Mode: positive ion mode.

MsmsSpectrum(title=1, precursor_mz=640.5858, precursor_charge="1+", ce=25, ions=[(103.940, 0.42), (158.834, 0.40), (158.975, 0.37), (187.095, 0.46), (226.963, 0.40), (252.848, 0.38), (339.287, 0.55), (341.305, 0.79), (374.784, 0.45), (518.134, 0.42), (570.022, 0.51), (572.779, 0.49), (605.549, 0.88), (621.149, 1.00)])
Ion formula C39H78NO5+; adduct and structure open. Much of the strong signal is not assigned to this ion. Eluted at 1368 s.

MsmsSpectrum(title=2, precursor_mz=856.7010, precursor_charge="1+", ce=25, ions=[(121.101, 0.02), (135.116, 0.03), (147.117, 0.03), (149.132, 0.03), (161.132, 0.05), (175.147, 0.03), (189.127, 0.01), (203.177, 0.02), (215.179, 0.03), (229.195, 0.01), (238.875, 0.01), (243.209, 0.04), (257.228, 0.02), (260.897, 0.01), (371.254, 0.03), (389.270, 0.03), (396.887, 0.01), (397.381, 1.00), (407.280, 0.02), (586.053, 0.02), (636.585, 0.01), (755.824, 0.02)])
Likely formula C53H90O7 ([M+NH4]+, ion C53H94NO7+). Class: Steroids and steroid derivatives. Eluted at 1375 s.
Structure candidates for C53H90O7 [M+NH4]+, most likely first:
CCCCCC=CCC=CCCCCCCCC(=O)OCC1OC(OC2CCC3(C)C(=CCC4C3CCC3(C)C(C(C)CCC(CC)C(C)C)CCC43)C2)C(O)C(O)C1O (29%)
CCCCCC=CCC=CCCCCCCCC(=O)OC1C(O)C(CO)OC(OC2CCC3(C)C(=CCC4C3CCC3(C)C(C(C)CCC(CC)C(C)C)CCC43)C2)C1O (7%)
something else (64%)
Peaks:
m/z 161.132 C12H17+
m/z 243.209 C18H27+
m/z 397.381 C29H49+

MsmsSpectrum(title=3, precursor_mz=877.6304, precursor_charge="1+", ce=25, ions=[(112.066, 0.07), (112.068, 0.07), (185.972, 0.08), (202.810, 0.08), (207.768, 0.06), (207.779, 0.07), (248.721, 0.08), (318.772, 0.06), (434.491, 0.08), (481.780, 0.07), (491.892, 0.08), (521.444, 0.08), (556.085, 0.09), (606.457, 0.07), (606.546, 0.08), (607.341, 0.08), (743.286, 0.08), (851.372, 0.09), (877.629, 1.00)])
Ion formula C53H90KO7+; adduct and structure open. This ion alone may not settle the call. Eluted at 1382 s.

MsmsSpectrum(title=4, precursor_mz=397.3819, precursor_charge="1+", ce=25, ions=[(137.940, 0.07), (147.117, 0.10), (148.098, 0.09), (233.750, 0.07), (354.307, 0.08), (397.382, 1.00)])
Tentative composition C29H49+. Eluted at 1383 s.

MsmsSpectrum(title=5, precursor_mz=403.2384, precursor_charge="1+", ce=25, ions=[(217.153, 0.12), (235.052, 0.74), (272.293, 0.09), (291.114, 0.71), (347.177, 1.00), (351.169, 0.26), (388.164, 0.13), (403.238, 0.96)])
Likely formula C24H35O3P ([M+H]+, ion C24H36O3P+). Eluted at 1404 s.

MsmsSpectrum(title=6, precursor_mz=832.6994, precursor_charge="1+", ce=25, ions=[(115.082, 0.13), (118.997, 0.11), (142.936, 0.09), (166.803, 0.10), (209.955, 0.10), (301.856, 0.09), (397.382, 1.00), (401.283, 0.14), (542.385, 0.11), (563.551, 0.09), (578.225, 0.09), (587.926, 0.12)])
Likely Sitoindoside I, CCCCCCCCCCCCCCCC(=O)OCC1OC(OC2CCC3(C)C(=CCC4C3CCC3(C)C(C(C)CCC(CC)C(C)C)CCC43)C2)C(O)C(O)C1O or a close isomer (C51H90O7, [M+NH4]+). A better scan would help confirm this. Eluted at 1413 s.
Structure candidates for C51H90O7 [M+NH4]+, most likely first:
Sitoindoside I, CCCCCCCCCCCCCCCC(=O)OCC1OC(OC2CCC3(C)C(=CCC4C3CCC3(C)C(C(C)CCC(CC)C(C)C)CCC43)C2)C(O)C(O)C1O (14%)
CCC(CCC(C)C1CCC2C3CC=C4CC(OC5OC(COC(=O)CCCCCCCCCCCCC(C)C)C(O)C(O)C5O)CCC4(C)C3CCC12C)C(C)C (6%)
CCCCCCCCCCCCCCCC(=O)OC1C(CO)OC(OC2CCC3(C)C(=CCC4C3CCC3(C)C(C(C)CCC(CC)C(C)C)CCC43)C2)C(O)C1O (4%)
CCCCCCCCCCCCCCCC(=O)OC1C(O)C(CO)OC(OC2CCC3(C)C(=CCC4C3CCC3(C)C(C(C)CCC(CC)C(C)C)CCC43)C2)C1O (3%)
something else (73%)
Peaks:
m/z 118.997 C3H3O5+
m/z 397.382 C29H49+
m/z 563.551 C41H71+

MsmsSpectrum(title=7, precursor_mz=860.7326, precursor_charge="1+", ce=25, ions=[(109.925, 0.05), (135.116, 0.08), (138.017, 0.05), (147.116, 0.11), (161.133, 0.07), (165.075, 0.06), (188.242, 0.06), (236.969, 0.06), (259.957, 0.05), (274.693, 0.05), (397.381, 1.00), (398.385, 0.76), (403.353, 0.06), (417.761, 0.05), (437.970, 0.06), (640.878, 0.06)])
Likely formula C53H94O7 ([M+NH4]+, ion C53H98NO7+). Class: Steroids and steroid derivatives. Eluted at 1418 s.
Structure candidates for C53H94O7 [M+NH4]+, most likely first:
CCCCCCCCCCCCCCCCCC(=O)OCC1OC(OC2CCC3(C)C(=CCC4C3CCC3(C)C(C(C)CCC(CC)C(C)C)CCC43)C2)C(O)C(O)C1O (30%)
CCCCCCCCCCCCCCCCCC(=O)OC1C(CO)OC(OC2CCC3(C)C(=CCC4C3CCC3(C)C(C(C)CCC(CC)C(C)C)CCC43)C2)C(O)C1O (in silico) (3%)
something else (67%)
Peaks:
m/z 135.116 C10H15+
m/z 147.116 C11H15+
m/z 165.075 C6H13O5+
m/z 397.381 C29H49+

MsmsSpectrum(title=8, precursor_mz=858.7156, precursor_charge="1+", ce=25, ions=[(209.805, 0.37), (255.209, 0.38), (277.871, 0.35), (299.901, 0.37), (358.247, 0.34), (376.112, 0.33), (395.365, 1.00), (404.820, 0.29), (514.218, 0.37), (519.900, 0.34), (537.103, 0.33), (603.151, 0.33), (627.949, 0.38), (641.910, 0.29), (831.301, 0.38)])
Tentative composition C53H96NO7+. A better scan would help confirm this. Much of the strong signal is not assigned to this ion. Eluted at 1454 s.

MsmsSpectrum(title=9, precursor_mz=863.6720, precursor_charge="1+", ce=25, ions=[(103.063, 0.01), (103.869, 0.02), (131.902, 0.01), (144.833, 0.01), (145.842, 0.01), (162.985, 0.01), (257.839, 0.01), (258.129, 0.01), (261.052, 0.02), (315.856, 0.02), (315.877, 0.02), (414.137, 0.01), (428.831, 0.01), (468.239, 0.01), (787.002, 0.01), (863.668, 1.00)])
Tentative composition C53H92NaO7+. This ion alone may not settle the call. Eluted at 1456 s.

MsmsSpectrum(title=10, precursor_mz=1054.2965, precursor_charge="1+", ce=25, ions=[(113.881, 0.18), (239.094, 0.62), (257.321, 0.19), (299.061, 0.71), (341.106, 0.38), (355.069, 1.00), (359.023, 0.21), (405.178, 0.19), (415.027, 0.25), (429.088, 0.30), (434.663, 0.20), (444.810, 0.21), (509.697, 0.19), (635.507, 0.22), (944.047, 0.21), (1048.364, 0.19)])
Likely siloxane background ion. A better scan would help confirm this. Eluted at 1461 s.

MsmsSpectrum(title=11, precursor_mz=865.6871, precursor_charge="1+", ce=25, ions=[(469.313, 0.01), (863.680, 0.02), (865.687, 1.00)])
Ion formula C53H94NaO7+; adduct and structure open. This ion alone may not settle the call. Eluted at 1468 s.

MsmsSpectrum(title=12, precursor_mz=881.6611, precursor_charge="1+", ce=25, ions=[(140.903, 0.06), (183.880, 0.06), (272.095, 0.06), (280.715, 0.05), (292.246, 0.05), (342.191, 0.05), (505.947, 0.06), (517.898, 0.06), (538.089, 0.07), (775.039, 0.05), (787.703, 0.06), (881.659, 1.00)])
Tentative composition C53H94KO7+. This ion alone may not settle the call. Eluted at 1478 s.

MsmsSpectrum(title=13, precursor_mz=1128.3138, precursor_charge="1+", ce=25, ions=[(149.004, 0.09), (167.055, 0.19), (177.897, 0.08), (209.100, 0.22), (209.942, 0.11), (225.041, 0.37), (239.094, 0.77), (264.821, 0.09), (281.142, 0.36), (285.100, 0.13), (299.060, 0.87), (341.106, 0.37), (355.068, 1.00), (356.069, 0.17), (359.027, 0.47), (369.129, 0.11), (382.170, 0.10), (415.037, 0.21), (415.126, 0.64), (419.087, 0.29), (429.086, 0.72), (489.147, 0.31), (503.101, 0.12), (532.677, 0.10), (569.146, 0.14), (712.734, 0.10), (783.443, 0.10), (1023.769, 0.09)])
Likely siloxane background ion. Eluted at 1501 s.

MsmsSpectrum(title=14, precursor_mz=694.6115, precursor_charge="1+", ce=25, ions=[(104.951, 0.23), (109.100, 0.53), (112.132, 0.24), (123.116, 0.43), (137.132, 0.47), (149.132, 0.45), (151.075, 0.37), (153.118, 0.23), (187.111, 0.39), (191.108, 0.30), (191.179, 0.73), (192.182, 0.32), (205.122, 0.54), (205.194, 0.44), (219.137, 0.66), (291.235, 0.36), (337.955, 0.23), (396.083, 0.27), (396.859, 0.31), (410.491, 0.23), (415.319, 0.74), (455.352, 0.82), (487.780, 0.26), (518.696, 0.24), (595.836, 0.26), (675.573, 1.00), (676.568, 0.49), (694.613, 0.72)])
No confident match or formula. Eluted at 1527 s.

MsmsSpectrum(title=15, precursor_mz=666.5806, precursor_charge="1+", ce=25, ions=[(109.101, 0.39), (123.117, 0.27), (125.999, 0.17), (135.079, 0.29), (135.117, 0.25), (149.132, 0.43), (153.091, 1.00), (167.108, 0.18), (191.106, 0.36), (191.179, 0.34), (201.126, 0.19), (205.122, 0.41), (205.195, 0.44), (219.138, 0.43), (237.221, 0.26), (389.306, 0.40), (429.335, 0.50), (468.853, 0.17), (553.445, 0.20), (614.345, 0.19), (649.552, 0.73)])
Likely formula C44H72O3 ([M+NH4]+, ion C44H76NO3+). Eluted at 1530 s.
Structure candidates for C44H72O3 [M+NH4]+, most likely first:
CCCCCCCCCCCCCCCC(=O)Oc1cc2c(c(C)c1C)OC(C)(CCC=C(C)CCC=C(C)CCC=C(C)C)CC2 (in silico) (9%)
CCCCCCCCCCCCCCC(=O)Oc1c(C)c(C)c2c(c1C)CCC(C)(CCC=C(C)CCC=C(C)CCC=C(C)C)O2 (in silico) (4%)
CCCCCCCCCCCCCCCC(=O)Oc1cc(C)c2c(c1C)CCC(C)(CCC=C(C)CCC=C(C)CCC=C(C)C)O2 (in silico) (3%)
something else (84%)
Peaks:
m/z 109.101 C8H13+
m/z 123.117 C9H15+
m/z 135.079 C9H11O+
m/z 135.117 C10H15+
m/z 149.132 C11H17+
m/z 153.091 C9H13O2+
m/z 191.106 C12H15O2+
m/z 191.179 C14H23+
m/z 201.126 C14H17O+
m/z 205.122 C13H17O2+
m/z 205.195 C15H25+
m/z 219.138 C14H19O2+
m/z 237.221 C16H29O+
m/z 429.335 C28H45O3+
m/z 553.445 C36H59NO3+•
m/z 649.552 C44H73O3+ loss of NH3

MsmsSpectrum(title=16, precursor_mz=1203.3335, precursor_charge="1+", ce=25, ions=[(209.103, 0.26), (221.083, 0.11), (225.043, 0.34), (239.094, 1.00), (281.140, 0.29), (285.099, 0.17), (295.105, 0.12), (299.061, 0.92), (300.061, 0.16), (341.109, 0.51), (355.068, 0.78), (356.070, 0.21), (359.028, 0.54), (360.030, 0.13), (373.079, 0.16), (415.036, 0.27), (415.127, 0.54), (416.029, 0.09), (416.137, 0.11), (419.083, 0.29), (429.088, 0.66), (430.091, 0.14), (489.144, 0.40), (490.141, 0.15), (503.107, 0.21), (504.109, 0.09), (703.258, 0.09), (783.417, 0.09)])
Likely siloxane background ion. Eluted at 1534 s.

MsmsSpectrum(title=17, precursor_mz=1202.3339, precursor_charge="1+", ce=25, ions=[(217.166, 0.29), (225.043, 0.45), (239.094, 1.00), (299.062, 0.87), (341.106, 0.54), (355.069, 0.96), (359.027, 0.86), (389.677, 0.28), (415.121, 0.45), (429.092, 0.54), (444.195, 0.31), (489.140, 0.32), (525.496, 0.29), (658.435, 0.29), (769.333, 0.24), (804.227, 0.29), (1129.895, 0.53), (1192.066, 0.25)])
Likely siloxane background ion. A better scan would help confirm this. Eluted at 1540 s.

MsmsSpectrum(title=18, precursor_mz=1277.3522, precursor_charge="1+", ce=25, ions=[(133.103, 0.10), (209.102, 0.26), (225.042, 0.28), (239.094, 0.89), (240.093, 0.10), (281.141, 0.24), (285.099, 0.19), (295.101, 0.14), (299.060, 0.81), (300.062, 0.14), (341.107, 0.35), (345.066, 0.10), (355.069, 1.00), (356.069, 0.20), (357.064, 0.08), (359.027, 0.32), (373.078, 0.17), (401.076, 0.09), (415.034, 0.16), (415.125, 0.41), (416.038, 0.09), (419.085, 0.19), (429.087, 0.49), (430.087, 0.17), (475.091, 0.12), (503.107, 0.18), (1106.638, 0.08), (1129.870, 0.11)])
Likely siloxane background ion. Eluted at 1564 s.

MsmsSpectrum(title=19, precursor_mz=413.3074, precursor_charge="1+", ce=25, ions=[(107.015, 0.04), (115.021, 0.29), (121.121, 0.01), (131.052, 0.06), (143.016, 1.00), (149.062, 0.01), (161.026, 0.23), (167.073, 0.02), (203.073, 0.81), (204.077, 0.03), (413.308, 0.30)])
Tentative composition C24H45O3S+. Possibly formed in the source. Eluted at 1575 s.
Peaks:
m/z 115.021 C5H7OS+
m/z 131.052 C6H11OS+
m/z 143.016 C6H7O2S+
m/z 161.026 C6H9O3S+
m/z 203.073 C9H15O3S+
m/z 413.308 C24H45O3S+ precursor

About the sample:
Source: Hevea spruceana
MS platform: Thermo LTQ XL
Study design: Latex lipidomes of six Hevea species and varieties were compared to find lipid differences that may underlie latex properties. H. brasiliensis was compared with related Hevea species, using three biological replicates per sample.
Method: positive mode, reversed phase C18
Material: latex
Sample metadata: species: H. spruceana; sample source: Latex; chromatography: Reversed phase; CERI L-column3 C18 Metal-Free column (100 x 2mm, 2µm)
Project: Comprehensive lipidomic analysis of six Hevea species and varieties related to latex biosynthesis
